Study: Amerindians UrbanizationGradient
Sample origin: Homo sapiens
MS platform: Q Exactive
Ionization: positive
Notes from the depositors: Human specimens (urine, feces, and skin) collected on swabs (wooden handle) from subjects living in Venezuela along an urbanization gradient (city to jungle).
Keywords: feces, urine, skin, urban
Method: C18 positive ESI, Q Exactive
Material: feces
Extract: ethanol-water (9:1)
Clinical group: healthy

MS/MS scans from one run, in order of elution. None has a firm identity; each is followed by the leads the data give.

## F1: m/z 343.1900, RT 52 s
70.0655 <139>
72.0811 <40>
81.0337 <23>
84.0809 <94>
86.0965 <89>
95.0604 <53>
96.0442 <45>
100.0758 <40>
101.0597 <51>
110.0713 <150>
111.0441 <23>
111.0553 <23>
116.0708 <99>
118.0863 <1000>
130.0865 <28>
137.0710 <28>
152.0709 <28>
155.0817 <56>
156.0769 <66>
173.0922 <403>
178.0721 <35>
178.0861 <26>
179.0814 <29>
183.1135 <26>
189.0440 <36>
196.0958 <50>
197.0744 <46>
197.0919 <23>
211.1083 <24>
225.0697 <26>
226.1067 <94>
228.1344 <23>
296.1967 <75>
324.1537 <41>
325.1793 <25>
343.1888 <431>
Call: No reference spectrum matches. Formula: undetermined. Fragments with one fitting formula: 118.0863 C5H12NO2+, 116.0708 C5H10NO2+, 95.0604 C5H7N2+, 86.0965 C5H12N+, 84.0809 C5H10N+, 70.0655 C4H8N+.

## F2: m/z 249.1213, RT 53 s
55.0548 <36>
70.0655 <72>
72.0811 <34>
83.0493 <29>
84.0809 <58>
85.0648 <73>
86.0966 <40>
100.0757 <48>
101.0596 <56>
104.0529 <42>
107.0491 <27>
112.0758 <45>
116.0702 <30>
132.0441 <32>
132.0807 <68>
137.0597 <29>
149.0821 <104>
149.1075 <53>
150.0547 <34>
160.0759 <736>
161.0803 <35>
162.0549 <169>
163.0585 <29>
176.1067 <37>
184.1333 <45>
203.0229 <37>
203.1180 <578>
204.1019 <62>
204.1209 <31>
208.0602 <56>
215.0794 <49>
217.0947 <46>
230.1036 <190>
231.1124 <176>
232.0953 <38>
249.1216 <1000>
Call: [M+H]+ of C13H16N2O3; a weak lead is CC(NCCc1c[nH]c2ccc(O)cc12)C(=O)O or something close to it.
Ranked candidates for C13H16N2O3 [M+H]+: CC(NCCc1c[nH]c2ccc(O)cc12)C(=O)O: 0.33; none of these: 0.67
Fragment ions: 249.1216 precursor; 232.0953 C13H14NO3+ (NH3 lost); 231.1124 C13H15N2O2+ (H2O lost); 230.1036 C13H14N2O2+•; 204.1019 C12H14NO2+ (CH3NO lost); 203.1180 C12H15N2O+ (CH2O2 lost); 176.1067 C11H14NO+ (C2H3NO2 lost); 162.0549 C9H8NO2+ (C4H9NO lost); 160.0759 C10H10NO+ (C3H7NO2 lost); 150.0547 C8H8NO2+ (C5H9NO lost); 149.1075 C9H13N2+ (C4H4O3 lost); 132.0807 C9H10N+ (C4H7NO3 lost); 132.0441 C8H6NO+ (C5H11NO2 lost); 116.0702 C5H10NO2+ (C8H7NO lost); 112.0758 C6H10NO+ (C7H7NO2 lost); 101.0596 C5H9O2+ (C8H8N2O lost); 100.0757 C5H10NO+ (C8H7NO2 lost); 86.0966 C5H12N+ (C8H5NO3 lost); 85.0648 C5H9O+ (C8H8N2O2 lost); 84.0809 C5H10N+ (C8H7NO3 lost); 72.0811 C4H10N+ (C9H7NO3 lost); 70.0655 C4H8N+ (C9H9NO3 lost); 55.0548 C4H7+ (C9H10N2O3 lost)

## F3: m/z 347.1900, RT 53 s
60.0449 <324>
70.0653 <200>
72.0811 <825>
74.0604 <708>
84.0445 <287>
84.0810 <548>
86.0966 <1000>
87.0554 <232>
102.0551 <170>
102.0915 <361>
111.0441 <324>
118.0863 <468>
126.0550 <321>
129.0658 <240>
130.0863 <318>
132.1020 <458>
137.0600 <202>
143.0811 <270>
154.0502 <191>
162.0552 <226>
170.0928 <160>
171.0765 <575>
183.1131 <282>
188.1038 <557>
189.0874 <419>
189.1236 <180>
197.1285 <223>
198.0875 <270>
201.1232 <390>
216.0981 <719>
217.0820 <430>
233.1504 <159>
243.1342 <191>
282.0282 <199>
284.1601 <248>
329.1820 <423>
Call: Ion C14H27N4O6+, likely [M+H]+ of C14H26N4O6; structure open.
Fragment ions: 329.1820 C14H25N4O5+ (H2O lost); 284.1601 C13H22N3O4+ (CH5NO2 lost); 243.1342 C11H19N2O4+ (C3H8N2O2 lost); 233.1504 C10H21N2O4+ (C4H6N2O2 lost); 217.0820 C8H13N2O5+ (C6H14N2O lost); 216.0981 C8H14N3O4+ (C6H13NO2 lost); 201.1232 C9H17N2O3+ (C5H10N2O3 lost); 198.0875 C8H12N3O3+ (C6H15NO3 lost); 197.1285 C10H17N2O2+ (C4H10N2O4 lost); 189.1236 C8H17N2O3+ (C6H10N2O3 lost); 189.0874 C7H13N2O4+ (C7H14N2O2 lost); 188.1038 C7H14N3O3+ (C7H13NO3 lost); 183.1131 C9H15N2O2+ (C5H12N2O4 lost); 171.0765 C7H11N2O3+ (C7H16N2O3 lost); 170.0928 C7H12N3O2+ (C7H15NO4 lost); 162.0552 C9H8NO2+ (C5H19N3O4 lost); 154.0502 C7H8NO3+ (C7H19N3O3 lost); 143.0811 C6H11N2O2+; 137.0600 C8H9O2+; 132.1020 C6H14NO2+; 130.0863 C6H12NO2+; 129.0658 C5H9N2O2+; 126.0550 C6H8NO2+; 118.0863 C5H12NO2+; 111.0441 C6H7O2+; 102.0915 C5H12NO+; 102.0551 C4H8NO2+; 87.0554 C3H7N2O+; 86.0966 C5H12N+; 84.0810 C5H10N+; 84.0445 C4H6NO+; 74.0604 C3H8NO+; 72.0811 C4H10N+; 70.0653 C4H8N+; 60.0449 C2H6NO+

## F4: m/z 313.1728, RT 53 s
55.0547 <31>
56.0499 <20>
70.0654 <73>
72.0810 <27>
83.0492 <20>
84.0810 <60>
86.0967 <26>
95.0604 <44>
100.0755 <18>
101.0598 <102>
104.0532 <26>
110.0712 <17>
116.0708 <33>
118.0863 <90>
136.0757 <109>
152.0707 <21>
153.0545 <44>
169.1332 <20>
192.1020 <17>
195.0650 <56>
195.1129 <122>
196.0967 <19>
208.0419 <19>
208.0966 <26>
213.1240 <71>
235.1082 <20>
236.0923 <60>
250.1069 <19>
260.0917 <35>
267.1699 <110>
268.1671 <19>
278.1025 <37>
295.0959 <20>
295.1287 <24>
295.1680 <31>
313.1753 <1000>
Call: Ion formula probably C15H25N2O5+. This ion alone may not settle the call.
Fragment ions: 313.1753 precursor; 267.1699 C14H23N2O3+ (CH2O2 lost); 250.1069 C13H16NO4+ (C2H9NO lost); 236.0923 C12H14NO4+ (C3H11NO lost); 235.1082 C12H15N2O3+ (C3H10O2 lost); 213.1240 C10H17N2O3+ (C5H8O2 lost); 208.0966 C11H14NO3+ (C4H11NO2 lost); 196.0967 C10H14NO3+ (C5H11NO2 lost); 195.1129 C10H15N2O2+ (C5H10O3 lost); 195.0650 C10H11O4+ (C5H14N2O lost); 192.1020 C11H14NO2+ (C4H11NO3 lost); 169.1332 C9H17N2O+ (C6H8O4 lost); 153.0545 C8H9O3+ (C7H16N2O2 lost); 152.0707 C8H10NO2+ (C7H15NO3 lost); 136.0757 C8H10NO+ (C7H15NO4 lost); 118.0863 C5H12NO2+ (C10H13NO3 lost); 116.0708 C5H10NO2+ (C10H15NO3 lost); 101.0598 C5H9O2+; 100.0755 C5H10NO+; 95.0604 C5H7N2+; 86.0967 C5H12N+; 84.0810 C5H10N+; 83.0492 C5H7O+; 72.0810 C4H10N+; 70.0654 C4H8N+; 56.0499 C3H6N+; 55.0547 C4H7+

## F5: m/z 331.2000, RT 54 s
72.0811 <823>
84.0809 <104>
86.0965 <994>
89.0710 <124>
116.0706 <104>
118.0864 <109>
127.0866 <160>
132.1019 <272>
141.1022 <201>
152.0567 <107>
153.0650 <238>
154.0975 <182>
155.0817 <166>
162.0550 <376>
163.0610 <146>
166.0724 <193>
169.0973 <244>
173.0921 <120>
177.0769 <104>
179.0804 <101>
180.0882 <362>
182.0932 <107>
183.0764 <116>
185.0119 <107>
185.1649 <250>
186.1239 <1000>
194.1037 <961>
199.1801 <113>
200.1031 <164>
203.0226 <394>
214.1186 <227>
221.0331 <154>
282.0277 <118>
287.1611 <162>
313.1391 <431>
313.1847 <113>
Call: Ion formula probably C14H27N4O5+. A better scan would help confirm this.
Fragment ions: 313.1847 C14H25N4O4+ (H2O lost); 287.1611 C13H23N2O5+ (CH4N2 lost); 214.1186 C9H16N3O3+ (C5H11NO2 lost); 200.1031 C8H14N3O3+ (C6H13NO2 lost); 199.1801 C11H23N2O+ (C3H4N2O4 lost); 194.1037 C7H16NO5+ (C7H11N3 lost); 186.1239 C8H16N3O2+ (C6H11NO3 lost); 185.1649 C10H21N2O+ (C4H6N2O4 lost); 183.0764 C8H11N2O3+ (C6H16N2O2 lost); 180.0882 C9H12N2O2+•; 179.0804 C9H11N2O2+ (C5H16N2O3 lost); 173.0921 C7H13N2O3+ (C7H14N2O2 lost); 169.0973 C8H13N2O2+ (C6H14N2O3 lost); 166.0724 C5H12NO5+ (C9H15N3 lost); 162.0550 C9H8NO2+ (C5H19N3O3 lost); 155.0817 C7H11N2O2+ (C7H16N2O3 lost); 154.0975 C7H12N3O+ (C7H15NO4 lost); 153.0650 C7H9N2O2+ (C7H18N2O3 lost); 141.1022 C7H13N2O+ (C7H14N2O4 lost); 132.1019 C6H14NO2+ (C8H13N3O3 lost); 127.0866 C6H11N2O+; 118.0864 C5H12NO2+; 116.0706 C5H10NO2+; 89.0710 C3H9N2O+; 86.0965 C5H12N+; 84.0809 C5H10N+; 72.0811 C4H10N+

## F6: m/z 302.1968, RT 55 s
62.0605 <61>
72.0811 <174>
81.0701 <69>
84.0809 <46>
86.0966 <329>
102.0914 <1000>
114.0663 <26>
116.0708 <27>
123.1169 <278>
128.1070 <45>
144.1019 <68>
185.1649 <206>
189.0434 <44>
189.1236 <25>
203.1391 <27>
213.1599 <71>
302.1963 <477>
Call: Ion formula probably C15H28NO5+.
Ranked candidates for C15H27NO5 [M+H]+: CC1(C)CC(OC(=O)CCC(=O)O)CC(C)(C)N1CCO: 0.18; CCON1C(C)(C)CC(OC(=O)CCC(=O)O)CC1(C)C: 0.05; none of these: 0.77
Fragment ions: 302.1963 precursor; 144.1019 C7H14NO2+ (C8H14O3 lost); 128.1070 C7H14NO+ (C8H14O4 lost); 123.1169 C9H15+ (C6H13NO5 lost); 102.0914 C5H12NO+; 86.0966 C5H12N+; 84.0809 C5H10N+; 81.0701 C6H9+; 72.0811 C4H10N+; 62.0605 C2H8NO+

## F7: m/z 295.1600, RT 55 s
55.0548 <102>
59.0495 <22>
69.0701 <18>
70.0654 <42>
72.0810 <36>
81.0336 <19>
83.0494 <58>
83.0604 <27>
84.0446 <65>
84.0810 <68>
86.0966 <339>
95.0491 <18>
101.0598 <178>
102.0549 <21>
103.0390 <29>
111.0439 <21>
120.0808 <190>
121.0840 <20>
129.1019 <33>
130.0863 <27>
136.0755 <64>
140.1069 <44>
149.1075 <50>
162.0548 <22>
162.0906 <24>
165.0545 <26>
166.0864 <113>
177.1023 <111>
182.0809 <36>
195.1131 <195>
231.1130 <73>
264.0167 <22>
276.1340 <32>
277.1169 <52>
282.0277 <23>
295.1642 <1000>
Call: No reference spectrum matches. Formula: undetermined. Fragments with one fitting formula: 120.0808 C8H10N+, 102.0549 C4H8NO2+, 86.0966 C5H12N+, 84.0810 C5H10N+, 84.0446 C4H6NO+, 83.0604 C4H7N2+, 72.0810 C4H10N+, 70.0654 C4H8N+, 69.0701 C5H9+, 59.0495 C3H7O+, 55.0548 C4H7+.

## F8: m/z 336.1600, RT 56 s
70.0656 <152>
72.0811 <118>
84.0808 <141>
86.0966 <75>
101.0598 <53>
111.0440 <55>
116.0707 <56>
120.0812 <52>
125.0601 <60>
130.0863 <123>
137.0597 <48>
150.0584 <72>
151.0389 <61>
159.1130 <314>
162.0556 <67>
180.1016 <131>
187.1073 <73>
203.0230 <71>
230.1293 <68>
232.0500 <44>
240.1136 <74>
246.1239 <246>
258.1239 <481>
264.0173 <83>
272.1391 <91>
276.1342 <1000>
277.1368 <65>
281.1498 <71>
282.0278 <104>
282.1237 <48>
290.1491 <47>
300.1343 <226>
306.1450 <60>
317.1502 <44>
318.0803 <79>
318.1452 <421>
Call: Reads as metal adduct ion.

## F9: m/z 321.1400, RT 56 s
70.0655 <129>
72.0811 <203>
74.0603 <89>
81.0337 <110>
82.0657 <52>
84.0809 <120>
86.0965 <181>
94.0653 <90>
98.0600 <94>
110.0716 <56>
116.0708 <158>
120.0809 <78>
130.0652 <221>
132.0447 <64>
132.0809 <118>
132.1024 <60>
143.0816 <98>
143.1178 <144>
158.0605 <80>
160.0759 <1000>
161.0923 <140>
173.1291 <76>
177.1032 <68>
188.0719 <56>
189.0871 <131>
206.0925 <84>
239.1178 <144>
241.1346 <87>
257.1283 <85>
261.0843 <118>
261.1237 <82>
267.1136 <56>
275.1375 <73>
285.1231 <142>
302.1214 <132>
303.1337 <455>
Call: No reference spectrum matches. Formula: undetermined. Fragments with one fitting formula: 132.0809 C9H10N+, 130.0652 C9H8N+, 120.0809 C8H10N+, 116.0708 C5H10NO2+, 94.0653 C6H8N+, 86.0965 C5H12N+, 84.0809 C5H10N+, 82.0657 C5H8N+, 74.0603 C3H8NO+, 72.0811 C4H10N+, 70.0655 C4H8N+.

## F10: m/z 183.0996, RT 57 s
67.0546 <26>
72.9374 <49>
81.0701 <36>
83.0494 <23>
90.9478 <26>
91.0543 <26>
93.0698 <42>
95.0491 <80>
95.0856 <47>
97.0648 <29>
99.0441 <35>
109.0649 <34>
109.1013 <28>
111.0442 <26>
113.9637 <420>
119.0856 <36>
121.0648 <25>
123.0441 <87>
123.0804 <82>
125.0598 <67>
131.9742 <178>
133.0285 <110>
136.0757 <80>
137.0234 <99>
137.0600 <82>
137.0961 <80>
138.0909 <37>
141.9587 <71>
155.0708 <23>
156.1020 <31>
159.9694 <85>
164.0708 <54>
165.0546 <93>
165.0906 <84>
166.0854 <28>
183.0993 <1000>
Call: Ion formula probably C6H11N6O+. A better scan would help confirm this.

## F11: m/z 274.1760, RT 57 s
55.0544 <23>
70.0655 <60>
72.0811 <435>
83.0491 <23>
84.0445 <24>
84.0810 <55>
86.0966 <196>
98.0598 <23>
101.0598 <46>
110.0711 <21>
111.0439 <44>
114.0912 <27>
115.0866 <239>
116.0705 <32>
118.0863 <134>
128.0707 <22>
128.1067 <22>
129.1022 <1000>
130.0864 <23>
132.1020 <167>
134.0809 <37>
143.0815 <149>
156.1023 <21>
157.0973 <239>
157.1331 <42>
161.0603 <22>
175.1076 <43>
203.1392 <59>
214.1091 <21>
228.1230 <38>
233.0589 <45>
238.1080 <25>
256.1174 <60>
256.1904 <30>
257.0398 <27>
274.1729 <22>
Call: Ion C12H24N3O4+, likely [M+H]+ of C12H23N3O4; structure open. A better scan would help confirm this.
Fragment ions: 203.1392 C9H19N2O3+ (C3H5NO lost); 175.1076 C7H15N2O3+ (C5H9NO lost); 157.1331 C8H17N2O+ (C4H7NO3 lost); 157.0973 C7H13N2O2+ (C5H11NO2 lost); 143.0815 C6H11N2O2+ (C6H13NO2 lost); 132.1020 C6H14NO2+ (C6H10N2O2 lost); 129.1022 C6H13N2O+ (C6H11NO3 lost); 118.0863 C5H12NO2+ (C7H12N2O2 lost); 115.0866 C5H11N2O+ (C7H13NO3 lost); 111.0439 C6H7O2+ (C6H17N3O2 lost); 101.0598 C5H9O2+ (C7H15N3O2 lost); 86.0966 C5H12N+ (C7H12N2O4 lost); 84.0810 C5H10N+ (C7H14N2O4 lost); 72.0811 C4H10N+; 70.0655 C4H8N+

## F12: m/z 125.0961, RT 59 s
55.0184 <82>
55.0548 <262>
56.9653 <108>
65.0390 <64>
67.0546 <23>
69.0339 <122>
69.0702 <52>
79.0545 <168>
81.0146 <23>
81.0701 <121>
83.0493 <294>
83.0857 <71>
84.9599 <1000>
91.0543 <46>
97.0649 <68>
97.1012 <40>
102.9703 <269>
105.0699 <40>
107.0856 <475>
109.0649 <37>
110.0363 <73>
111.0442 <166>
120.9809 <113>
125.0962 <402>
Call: Ion C8H13O+, likely [M+H]+ of C8H12O; structure open.

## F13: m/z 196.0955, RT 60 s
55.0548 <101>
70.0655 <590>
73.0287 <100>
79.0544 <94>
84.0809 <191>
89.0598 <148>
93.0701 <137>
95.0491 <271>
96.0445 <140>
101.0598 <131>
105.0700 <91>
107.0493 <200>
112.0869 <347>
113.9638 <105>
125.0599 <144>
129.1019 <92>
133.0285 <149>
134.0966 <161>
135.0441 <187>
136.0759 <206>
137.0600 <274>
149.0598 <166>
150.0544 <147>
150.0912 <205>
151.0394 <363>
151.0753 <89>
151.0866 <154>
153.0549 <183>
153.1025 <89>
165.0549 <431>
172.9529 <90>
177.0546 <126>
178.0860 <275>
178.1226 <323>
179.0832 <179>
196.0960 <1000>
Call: Ion formula probably C10H14NO3+. A better scan would help confirm this.
Fragment ions: 196.0960 precursor; 178.0860 C10H12NO2+ (H2O lost); 165.0549 C9H9O3+ (CH5N lost); 153.0549 C8H9O3+ (C2H5N lost); 151.0753 C9H11O2+ (CH3NO lost); 151.0394 C8H7O3+ (C2H7N lost); 150.0912 C9H12NO+ (CH2O2 lost); 150.0544 C8H8NO2+ (C2H6O lost); 149.0598 C9H9O2+ (CH5NO lost); 137.0600 C8H9O2+ (C2H5NO lost); 136.0759 C8H10NO+ (C2H4O2 lost); 135.0441 C8H7O2+ (C2H7NO lost); 134.0966 C9H12N+ (CH2O3 lost); 133.0285 C8H5O2+ (C2H9NO lost); 125.0599 C7H9O2+ (C3H5NO lost); 107.0493 C7H7O+ (C3H7NO2 lost); 105.0700 C8H9+ (C2H5NO3 lost); 101.0598 C5H9O2+ (C5H5NO lost); 96.0445 C5H6NO+ (C5H8O2 lost); 95.0491 C6H7O+ (C4H7NO2 lost); 93.0701 C7H9+ (C3H5NO3 lost); 89.0598 C4H9O2+ (C6H5NO lost); 84.0809 C5H10N+ (C5H4O3 lost); 79.0544 C6H7+ (C4H7NO3 lost); 73.0287 C3H5O2+ (C7H9NO lost); 70.0655 C4H8N+ (C6H6O3 lost); 55.0548 C4H7+ (C6H7NO3 lost)

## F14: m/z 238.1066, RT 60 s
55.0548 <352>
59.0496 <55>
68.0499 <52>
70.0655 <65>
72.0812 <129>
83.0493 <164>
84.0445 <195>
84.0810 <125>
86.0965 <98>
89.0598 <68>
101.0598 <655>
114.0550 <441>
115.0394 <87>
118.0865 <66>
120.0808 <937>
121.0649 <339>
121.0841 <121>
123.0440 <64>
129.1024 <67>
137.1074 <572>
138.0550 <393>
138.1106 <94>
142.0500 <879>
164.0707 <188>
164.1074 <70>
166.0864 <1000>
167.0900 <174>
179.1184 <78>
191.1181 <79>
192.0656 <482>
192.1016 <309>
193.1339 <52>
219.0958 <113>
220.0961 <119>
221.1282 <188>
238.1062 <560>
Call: Ion C10H17NNaO4+, likely [M+Na]+ of C10H17NO4; structure open. This ion alone may not settle the call.
Fragment ions: 238.1062 precursor; 220.0961 C10H15NNaO3+ (H2O lost); 166.0864 C9H12NO2+ (CH5NaO2 lost); 164.1074 C10H14NO+ (H3NaO3 lost); 164.0707 C9H10NO2+ (CH7NaO2 lost); 142.0500 C6H8NO3+ (C4H9NaO lost); 138.0550 C7H8NO2+ (C3H9NaO2 lost); 123.0440 C7H7O2+ (C3H10NNaO2 lost); 121.0649 C8H9O+ (C2H8NNaO3 lost); 120.0808 C8H10N+ (C2H7NaO4 lost); 118.0865 C5H12NO2+ (C5H5NaO2 lost); 115.0394 C5H7O3+ (C5H10NNaO lost); 114.0550 C5H8NO2+ (C5H9NaO2 lost); 101.0598 C5H9O2+ (C5H8NNaO2 lost); 89.0598 C4H9O2+ (C6H8NNaO2 lost); 86.0965 C5H12N+ (C5H5NaO4 lost); 84.0810 C5H10N+ (C5H7NaO4 lost); 84.0445 C4H6NO+ (C6H11NaO3 lost); 83.0493 C5H7O+ (C5H10NNaO3 lost); 72.0812 C4H10N+ (C6H7NaO4 lost); 70.0655 C4H8N+ (C6H9NaO4 lost); 68.0499 C4H6N+ (C6H11NaO4 lost); 59.0496 C3H7O+ (C7H10NNaO3 lost); 55.0548 C4H7+ (C6H10NNaO4 lost)

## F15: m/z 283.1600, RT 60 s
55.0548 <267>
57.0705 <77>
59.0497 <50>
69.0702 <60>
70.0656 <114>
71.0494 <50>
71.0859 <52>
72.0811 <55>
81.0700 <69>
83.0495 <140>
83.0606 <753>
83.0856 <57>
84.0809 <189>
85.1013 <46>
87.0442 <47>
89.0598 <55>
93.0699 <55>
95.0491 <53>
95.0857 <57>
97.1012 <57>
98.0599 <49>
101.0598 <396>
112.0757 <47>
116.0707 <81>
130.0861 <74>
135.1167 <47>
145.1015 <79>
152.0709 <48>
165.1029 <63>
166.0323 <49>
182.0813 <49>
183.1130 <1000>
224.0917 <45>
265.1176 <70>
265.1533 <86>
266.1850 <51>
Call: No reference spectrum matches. Formula: undetermined. Fragments with one fitting formula: 116.0707 C5H10NO2+, 84.0809 C5H10N+, 83.0856 C6H11+, 83.0606 C4H7N2+, 81.0700 C6H9+, 72.0811 C4H10N+, 71.0859 C5H11+, 70.0656 C4H8N+, 69.0702 C5H9+, 59.0497 C3H7O+, 57.0705 C4H9+, 55.0548 C4H7+.

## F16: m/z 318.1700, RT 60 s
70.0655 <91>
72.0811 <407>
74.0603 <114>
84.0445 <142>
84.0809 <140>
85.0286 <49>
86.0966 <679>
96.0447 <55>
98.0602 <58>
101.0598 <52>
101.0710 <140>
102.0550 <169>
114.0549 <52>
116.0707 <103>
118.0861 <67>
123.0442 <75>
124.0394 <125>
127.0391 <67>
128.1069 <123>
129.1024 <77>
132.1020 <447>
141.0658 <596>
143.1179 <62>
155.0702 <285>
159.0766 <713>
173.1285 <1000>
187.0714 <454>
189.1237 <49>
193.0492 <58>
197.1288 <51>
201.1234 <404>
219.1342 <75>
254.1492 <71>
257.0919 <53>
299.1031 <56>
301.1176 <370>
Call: Ion formula probably C18H24NO4+. A better scan would help confirm this. Some main peaks are unassigned, so the spectrum may be mixed.
